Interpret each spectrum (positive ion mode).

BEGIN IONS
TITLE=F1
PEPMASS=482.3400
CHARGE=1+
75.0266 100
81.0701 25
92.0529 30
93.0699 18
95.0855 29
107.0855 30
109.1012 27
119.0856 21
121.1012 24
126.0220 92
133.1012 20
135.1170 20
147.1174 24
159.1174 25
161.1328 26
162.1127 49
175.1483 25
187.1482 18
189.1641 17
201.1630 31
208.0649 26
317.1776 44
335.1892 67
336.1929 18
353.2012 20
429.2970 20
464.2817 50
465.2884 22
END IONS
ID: Low-mass fragments fit 161.1328 C12H17+, 159.1174 C12H15+, 147.1174 C11H15+, 135.1170 C10H15+, 133.1012 C10H13+, 121.1012 C9H13+, 119.0856 C9H11+, 109.1012 C8H13+, 107.0855 C8H11+, 95.0855 C7H11+, 93.0699 C7H9+, 81.0701 C6H9+. Retention 4.3 min.

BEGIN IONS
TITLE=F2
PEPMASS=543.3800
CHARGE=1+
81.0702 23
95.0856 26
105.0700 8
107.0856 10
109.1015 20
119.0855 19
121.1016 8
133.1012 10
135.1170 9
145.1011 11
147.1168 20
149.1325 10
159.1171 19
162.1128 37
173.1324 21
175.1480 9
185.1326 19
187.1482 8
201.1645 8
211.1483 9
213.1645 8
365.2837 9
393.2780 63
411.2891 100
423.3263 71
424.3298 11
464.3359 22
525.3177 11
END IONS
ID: Candidate ion formulas, none certain: C32H51N2O5+ 0.14. Low-mass fragments fit 173.1324 C13H17+, 159.1171 C12H15+, 149.1325 C11H17+, 147.1168 C11H15+, 145.1011 C11H13+, 135.1170 C10H15+, 133.1012 C10H13+, 121.1016 C9H13+, 119.0855 C9H11+, 109.1015 C8H13+, 107.0856 C8H11+, 105.0700 C8H9+, 95.0856 C7H11+, 81.0702 C6H9+. Retention 4.3 min.

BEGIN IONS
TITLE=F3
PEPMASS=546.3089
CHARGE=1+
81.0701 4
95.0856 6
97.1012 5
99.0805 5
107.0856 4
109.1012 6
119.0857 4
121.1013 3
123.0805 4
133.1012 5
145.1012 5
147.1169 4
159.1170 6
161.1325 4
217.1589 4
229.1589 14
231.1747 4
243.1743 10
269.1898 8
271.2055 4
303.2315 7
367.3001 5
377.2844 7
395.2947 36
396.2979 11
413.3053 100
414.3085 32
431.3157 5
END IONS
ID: Ion formula probably C27H48NO8S+. Retention 4.3 min.

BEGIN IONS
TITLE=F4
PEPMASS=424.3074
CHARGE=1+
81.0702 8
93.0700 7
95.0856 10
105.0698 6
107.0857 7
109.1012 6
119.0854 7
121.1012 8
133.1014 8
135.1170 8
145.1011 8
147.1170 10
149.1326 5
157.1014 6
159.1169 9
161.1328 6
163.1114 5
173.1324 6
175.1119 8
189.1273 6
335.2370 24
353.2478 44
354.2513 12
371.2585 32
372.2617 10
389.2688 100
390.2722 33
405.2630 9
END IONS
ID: Likely CC(CCC(=O)O)C1CCC2C3C(=O)C(O)C4CC(O)CCC4(C)C3CCC12C or a close isomer (C24H38O5, [M+NH4]+). Retention 4.3 min.
Structure candidates for C24H38O5 [M+NH4]+, most likely first: CC(CCC(=O)O)C1CCC2C3C(=O)C(O)C4CC(O)CCC4(C)C3CCC12C (0.14); other (0.86)
Peak assignments: m/z 389.2688 C24H37O4+; m/z 371.2585 C24H35O3+; m/z 353.2478 C24H33O2+; m/z 335.2370 C24H31O+; m/z 189.1273 C13H17O+; m/z 175.1119 C12H15O+; m/z 173.1324 C13H17+; m/z 163.1114 C11H15O+; m/z 161.1328 C12H17+; m/z 159.1169 C12H15+; m/z 157.1014 C12H13+; m/z 149.1326 C11H17+; m/z 147.1170 C11H15+; m/z 145.1011 C11H13+; m/z 135.1170 C10H15+; m/z 133.1014 C10H13+; m/z 121.1012 C9H13+; m/z 119.0854 C9H11+; m/z 109.1012 C8H13+; m/z 107.0857 C8H11+; m/z 105.0698 C8H9+; m/z 95.0856 C7H11+; m/z 93.0700 C7H9+; m/z 81.0702 C6H9+

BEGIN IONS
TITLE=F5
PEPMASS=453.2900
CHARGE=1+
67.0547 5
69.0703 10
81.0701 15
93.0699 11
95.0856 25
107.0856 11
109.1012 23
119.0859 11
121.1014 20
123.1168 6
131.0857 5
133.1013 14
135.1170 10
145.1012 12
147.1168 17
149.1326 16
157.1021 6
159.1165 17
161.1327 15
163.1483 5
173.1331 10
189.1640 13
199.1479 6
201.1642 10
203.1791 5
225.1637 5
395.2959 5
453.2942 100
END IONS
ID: Candidate ion formulas, none certain: C31H37N2O+ 0.17. Low-mass fragments fit 173.1331 C13H17+, 163.1483 C12H19+, 161.1327 C12H17+, 159.1165 C12H15+, 157.1021 C12H13+, 149.1326 C11H17+, 147.1168 C11H15+, 145.1012 C11H13+, 135.1170 C10H15+, 133.1013 C10H13+, 131.0857 C10H11+, 123.1168 C9H15+, 121.1014 C9H13+, 119.0859 C9H11+, 109.1012 C8H13+, 107.0856 C8H11+, 95.0856 C7H11+, 93.0699 C7H9+, 81.0701 C6H9+, 69.0703 C5H9+, 67.0547 C5H7+. Retention 4.3 min.

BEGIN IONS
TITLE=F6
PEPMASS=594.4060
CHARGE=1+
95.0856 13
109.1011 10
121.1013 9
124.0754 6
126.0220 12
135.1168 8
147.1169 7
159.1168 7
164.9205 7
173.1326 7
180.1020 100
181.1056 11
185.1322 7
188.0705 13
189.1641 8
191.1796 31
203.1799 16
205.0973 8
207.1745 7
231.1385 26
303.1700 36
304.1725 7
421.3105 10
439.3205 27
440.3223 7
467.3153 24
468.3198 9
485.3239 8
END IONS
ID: Low-mass fragments fit 173.1326 C13H17+, 159.1168 C12H15+, 147.1169 C11H15+, 135.1168 C10H15+, 121.1013 C9H13+, 109.1011 C8H13+, 95.0856 C7H11+. Retention 4.3 min.

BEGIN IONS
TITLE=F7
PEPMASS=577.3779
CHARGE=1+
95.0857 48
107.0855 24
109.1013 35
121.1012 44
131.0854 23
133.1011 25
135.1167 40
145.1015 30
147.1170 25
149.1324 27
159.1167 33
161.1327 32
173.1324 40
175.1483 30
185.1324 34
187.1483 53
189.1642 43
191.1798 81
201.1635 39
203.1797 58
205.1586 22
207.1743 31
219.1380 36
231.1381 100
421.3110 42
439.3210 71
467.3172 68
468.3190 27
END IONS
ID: C33H53O8+; most likely C33H52O8 as [M+H]+. No structure assigned. A better scan would help confirm this. Retention 4.3 min.
Peak assignments: m/z 467.3172 C30H43O4+; m/z 439.3210 C29H43O3+; m/z 231.1381 C15H19O2+; m/z 219.1380 C14H19O2+; m/z 207.1743 C14H23O+; m/z 205.1586 C14H21O+; m/z 203.1797 C15H23+; m/z 201.1635 C15H21+; m/z 191.1798 C14H23+; m/z 189.1642 C14H21+; m/z 187.1483 C14H19+; m/z 185.1324 C14H17+; m/z 175.1483 C13H19+; m/z 173.1324 C13H17+; m/z 161.1327 C12H17+; m/z 159.1167 C12H15+; m/z 149.1324 C11H17+; m/z 147.1170 C11H15+; m/z 145.1015 C11H13+; m/z 135.1167 C10H15+; m/z 133.1011 C10H13+; m/z 131.0854 C10H11+; m/z 121.1012 C9H13+; m/z 109.1013 C8H13+; m/z 107.0855 C8H11+; m/z 95.0857 C7H11+

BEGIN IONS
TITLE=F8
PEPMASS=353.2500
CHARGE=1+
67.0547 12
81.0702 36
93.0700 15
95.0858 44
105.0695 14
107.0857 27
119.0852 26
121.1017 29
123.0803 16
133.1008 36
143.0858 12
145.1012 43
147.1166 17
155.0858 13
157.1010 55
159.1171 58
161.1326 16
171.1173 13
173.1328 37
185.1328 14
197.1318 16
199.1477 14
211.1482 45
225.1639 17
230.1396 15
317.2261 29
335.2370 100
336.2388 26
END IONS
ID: Low-mass fragments fit 173.1328 C13H17+, 171.1173 C13H15+, 161.1326 C12H17+, 159.1171 C12H15+, 155.0858 C12H11+, 147.1166 C11H15+, 145.1012 C11H13+, 143.0858 C11H11+, 133.1008 C10H13+, 121.1017 C9H13+, 119.0852 C9H11+, 107.0857 C8H11+, 105.0695 C8H9+, 95.0858 C7H11+, 93.0700 C7H9+, 81.0702 C6H9+, 67.0547 C5H7+. Retention 4.3 min.

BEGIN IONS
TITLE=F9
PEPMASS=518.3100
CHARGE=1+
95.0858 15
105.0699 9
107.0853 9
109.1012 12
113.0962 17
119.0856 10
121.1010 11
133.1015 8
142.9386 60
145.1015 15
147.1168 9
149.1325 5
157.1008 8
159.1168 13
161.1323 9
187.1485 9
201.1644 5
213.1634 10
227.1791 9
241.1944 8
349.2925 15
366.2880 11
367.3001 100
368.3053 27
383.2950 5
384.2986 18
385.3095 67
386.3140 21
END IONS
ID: Ion formula C26H48NO7S+; adduct and structure open. Retention 4.3 min.

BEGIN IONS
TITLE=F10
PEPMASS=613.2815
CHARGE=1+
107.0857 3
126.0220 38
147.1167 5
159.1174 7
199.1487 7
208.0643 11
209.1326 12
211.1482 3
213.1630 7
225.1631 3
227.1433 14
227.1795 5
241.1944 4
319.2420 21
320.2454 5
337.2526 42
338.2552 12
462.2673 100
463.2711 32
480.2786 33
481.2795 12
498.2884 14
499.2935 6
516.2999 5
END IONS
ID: Tentatively 3-Sulfocholyltaurine, CC(CCC(=O)NCCS(=O)(=O)O)C1CCC2C3C(O)CC4CC(OS(=O)(=O)O)CCC4(C)C3CC(O)C12C or a related isomer (C26H45NO10S2, [M+NH4]+). Retention 4.3 min.
Structure candidates for C26H45NO10S2 [M+NH4]+, most likely first: 3-Sulfocholyltaurine, CC(CCC(=O)NCCS(=O)(=O)O)C1CCC2C3C(O)CC4CC(OS(=O)(=O)O)CCC4(C)C3CC(O)C12C (0.28); CC(CCC(=O)NCCS(=O)(=O)O)C1CCC2C3C(OS(=O)(=O)O)CC4CC(O)CCC4(C)C3CC(O)C12C (0.14); CC(CCC(=O)NCCS(=O)(=O)O)C1CCC2C3C(O)CC4CC(O)CCC4(C)C3CC(OS(=O)(=O)O)C12C (in silico) (0.03); other (0.55)
Peak assignments: m/z 516.2999 C26H46NO7S+; m/z 462.2673 C22H40NO9+; m/z 227.1795 C17H23+; m/z 227.1433 C16H19O+; m/z 213.1630 C16H21+; m/z 208.0643 C7H14NO4S+; m/z 199.1487 C15H19+; m/z 159.1174 C12H15+; m/z 147.1167 C11H15+; m/z 126.0220 C2H8NO3S+

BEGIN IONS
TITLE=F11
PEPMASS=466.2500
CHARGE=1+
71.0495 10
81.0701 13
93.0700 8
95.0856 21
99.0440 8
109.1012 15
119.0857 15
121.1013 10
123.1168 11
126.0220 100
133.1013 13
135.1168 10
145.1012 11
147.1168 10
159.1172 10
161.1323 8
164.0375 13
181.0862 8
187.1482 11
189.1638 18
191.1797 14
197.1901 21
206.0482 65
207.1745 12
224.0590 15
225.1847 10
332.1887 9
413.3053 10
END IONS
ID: Low-mass fragments fit 161.1323 C12H17+, 159.1172 C12H15+, 147.1168 C11H15+, 145.1012 C11H13+, 135.1168 C10H15+, 133.1013 C10H13+, 123.1168 C9H15+, 121.1013 C9H13+, 119.0857 C9H11+, 109.1012 C8H13+, 95.0856 C7H11+, 93.0700 C7H9+, 81.0701 C6H9+. Retention 4.3 min.

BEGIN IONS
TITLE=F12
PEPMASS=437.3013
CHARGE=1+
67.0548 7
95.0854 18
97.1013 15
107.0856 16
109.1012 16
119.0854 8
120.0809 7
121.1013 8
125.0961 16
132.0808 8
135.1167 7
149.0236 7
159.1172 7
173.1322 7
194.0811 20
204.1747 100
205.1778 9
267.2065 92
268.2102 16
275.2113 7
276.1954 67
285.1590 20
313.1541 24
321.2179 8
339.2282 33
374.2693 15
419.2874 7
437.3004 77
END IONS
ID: Ion formula probably C24H41N2O5+. Retention 4.3 min.
Peak assignments: m/z 437.3004 C24H41N2O5+ (precursor); m/z 374.2693 C23H36NO3+; m/z 339.2282 C18H31N2O4+; m/z 321.2179 C18H29N2O3+; m/z 285.1590 C14H23NO5+•; m/z 276.1954 C17H26NO2+; m/z 275.2113 C17H27N2O+; m/z 267.2065 C15H27N2O2+; m/z 204.1747 C14H22N+; m/z 194.0811 C10H12NO3+; m/z 173.1322 C13H17+; m/z 159.1172 C12H15+; m/z 149.0236 C8H5O3+; m/z 135.1167 C10H15+; m/z 132.0808 C9H10N+; m/z 125.0961 C8H13O+; m/z 121.1013 C9H13+; m/z 120.0809 C8H10N+; m/z 119.0854 C9H11+; m/z 109.1012 C8H13+; m/z 107.0856 C8H11+; m/z 97.1013 C7H13+; m/z 95.0854 C7H11+; m/z 67.0548 C5H7+

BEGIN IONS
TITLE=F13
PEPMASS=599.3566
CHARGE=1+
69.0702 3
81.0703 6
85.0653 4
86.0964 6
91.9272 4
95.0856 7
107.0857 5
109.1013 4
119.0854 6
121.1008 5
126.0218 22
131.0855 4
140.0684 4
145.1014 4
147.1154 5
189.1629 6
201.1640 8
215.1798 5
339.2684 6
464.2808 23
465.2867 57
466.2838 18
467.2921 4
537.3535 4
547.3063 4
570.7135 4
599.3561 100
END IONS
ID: Low-mass fragments fit 145.1014 C11H13+, 131.0855 C10H11+, 121.1008 C9H13+, 119.0854 C9H11+, 109.1013 C8H13+, 107.0857 C8H11+, 95.0856 C7H11+, 86.0964 C5H12N+, 85.0653 C5H9O+, 81.0703 C6H9+, 69.0702 C5H9+. Retention 4.3 min.

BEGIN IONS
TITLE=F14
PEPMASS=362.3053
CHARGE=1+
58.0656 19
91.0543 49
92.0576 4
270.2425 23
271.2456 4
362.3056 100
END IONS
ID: Likely C[N+](C)(CCCCCCCCCCCCCC(=O)O)Cc1ccccc1 or a close isomer (C23H40NO2, [M]+). Retention 4.3 min.
Structure candidates for C23H40NO2 [M]+, most likely first: C[N+](C)(CCCCCCCCCCCCCC(=O)O)Cc1ccccc1 (0.77); other (0.23)
Peak assignments: m/z 362.3056 C23H40NO2+ (precursor); m/z 270.2425 C16H32NO2+; m/z 91.0543 C7H7+; m/z 58.0656 C3H8N+

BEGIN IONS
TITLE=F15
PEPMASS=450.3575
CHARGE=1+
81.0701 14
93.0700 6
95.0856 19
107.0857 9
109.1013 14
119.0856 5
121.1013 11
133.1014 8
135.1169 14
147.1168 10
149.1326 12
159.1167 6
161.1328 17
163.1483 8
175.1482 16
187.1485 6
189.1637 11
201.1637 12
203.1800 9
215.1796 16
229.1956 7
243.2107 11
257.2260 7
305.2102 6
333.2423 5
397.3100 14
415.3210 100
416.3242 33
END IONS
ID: C27H48NO4+; most likely C27H44O4 as [M+NH4]+. No structure assigned. Class: Steroids and steroid derivatives. Retention 4.3 min.
Peak assignments: m/z 415.3210 C27H43O3+; m/z 397.3100 C27H41O2+; m/z 333.2423 C21H33O3+; m/z 305.2102 C19H29O3+; m/z 257.2260 C19H29+; m/z 243.2107 C18H27+; m/z 229.1956 C17H25+; m/z 215.1796 C16H23+; m/z 203.1800 C15H23+; m/z 201.1637 C15H21+; m/z 189.1637 C14H21+; m/z 187.1485 C14H19+; m/z 175.1482 C13H19+; m/z 163.1483 C12H19+; m/z 161.1328 C12H17+; m/z 159.1167 C12H15+; m/z 149.1326 C11H17+; m/z 147.1168 C11H15+; m/z 135.1169 C10H15+; m/z 133.1014 C10H13+; m/z 121.1013 C9H13+; m/z 119.0856 C9H11+; m/z 109.1013 C8H13+; m/z 107.0857 C8H11+; m/z 95.0856 C7H11+; m/z 93.0700 C7H9+; m/z 81.0701 C6H9+

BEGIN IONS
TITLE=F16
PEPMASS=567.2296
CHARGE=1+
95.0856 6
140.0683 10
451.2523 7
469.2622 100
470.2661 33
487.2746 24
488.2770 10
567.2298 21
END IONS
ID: Mass differences fit SO3 to 487.2746. Low-mass fragments fit 95.0856 C7H11+. Retention 4.4 min.

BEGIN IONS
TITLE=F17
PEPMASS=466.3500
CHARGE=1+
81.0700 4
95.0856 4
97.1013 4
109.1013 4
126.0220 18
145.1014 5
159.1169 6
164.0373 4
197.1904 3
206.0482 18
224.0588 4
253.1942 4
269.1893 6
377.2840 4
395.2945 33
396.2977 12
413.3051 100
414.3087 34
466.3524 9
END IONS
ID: C27H48NO5+; most likely C27H44O5 as [M+NH4]+. No structure assigned. Class: Steroids and steroid derivatives. Retention 4.4 min.
Structure candidates for C27H44O5 [M+NH4]+, most likely first: 7beta,12alpha-Dihydroxy-3-oxo-5beta-cholestan-26-oic acid, CC(CCCC(C)C1CCC2C3C(O)CC4CC(=O)CCC4(C)C3CC(O)C12C)C(=O)O (0.15); CC(CCC(O)C(C)C(=O)O)C1CCC2C3C(O)C=C4CC(O)CCC4(C)C3CCC12C (0.08); C=CCC1C(O)C2C(CC(O)C3(C)C(C(C)CCC(=O)O)CCC23)C2(C)CCC(O)CC12 (0.07); other (0.70)
Peak assignments: m/z 466.3524 C27H48NO5+ (precursor); m/z 413.3051 C27H41O3+; m/z 395.2945 C27H39O2+; m/z 159.1169 C12H15+; m/z 145.1014 C11H13+; m/z 109.1013 C8H13+; m/z 95.0856 C7H11+

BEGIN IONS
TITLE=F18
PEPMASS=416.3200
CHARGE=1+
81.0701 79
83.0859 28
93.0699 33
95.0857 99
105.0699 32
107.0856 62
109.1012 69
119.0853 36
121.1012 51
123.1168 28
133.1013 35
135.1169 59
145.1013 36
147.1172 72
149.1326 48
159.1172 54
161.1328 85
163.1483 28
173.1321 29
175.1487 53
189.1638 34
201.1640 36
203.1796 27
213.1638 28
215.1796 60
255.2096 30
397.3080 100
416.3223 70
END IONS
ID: Low-mass fragments fit 163.1483 C12H19+, 161.1328 C12H17+, 159.1172 C12H15+, 149.1326 C11H17+, 147.1172 C11H15+, 145.1013 C11H13+, 135.1169 C10H15+, 133.1013 C10H13+, 123.1168 C9H15+, 121.1012 C9H13+, 119.0853 C9H11+, 109.1012 C8H13+, 107.0856 C8H11+, 105.0699 C8H9+, 95.0857 C7H11+, 93.0699 C7H9+, 83.0859 C6H11+, 81.0701 C6H9+. Retention 4.4 min.

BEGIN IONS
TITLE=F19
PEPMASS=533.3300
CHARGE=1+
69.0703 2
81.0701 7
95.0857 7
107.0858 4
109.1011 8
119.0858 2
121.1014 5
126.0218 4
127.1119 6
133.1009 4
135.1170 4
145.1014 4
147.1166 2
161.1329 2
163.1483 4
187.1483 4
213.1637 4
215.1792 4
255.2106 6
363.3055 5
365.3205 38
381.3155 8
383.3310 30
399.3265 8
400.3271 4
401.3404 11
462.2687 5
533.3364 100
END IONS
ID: Ion formula probably C27H50NO7S+. What was isolated is the M+1 isotope of that ion. Retention 4.4 min.

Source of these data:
Sample origin: Mus musculus
MS platform: Q Exactive
Preparation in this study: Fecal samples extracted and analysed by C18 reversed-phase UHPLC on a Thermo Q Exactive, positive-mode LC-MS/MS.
Strain: C57BL/6N
Method: C18 RP UHPLC, Q Exactive, positive mode
Latitude and longitude as deposited: 42.06 N, 87.67 W
Material: feces
Medium: high-fat diet
Time: day 4 of sleep disruption
Treatment: control (no sleep disruption)
Dataset: ONR MouseStudy
MassIVE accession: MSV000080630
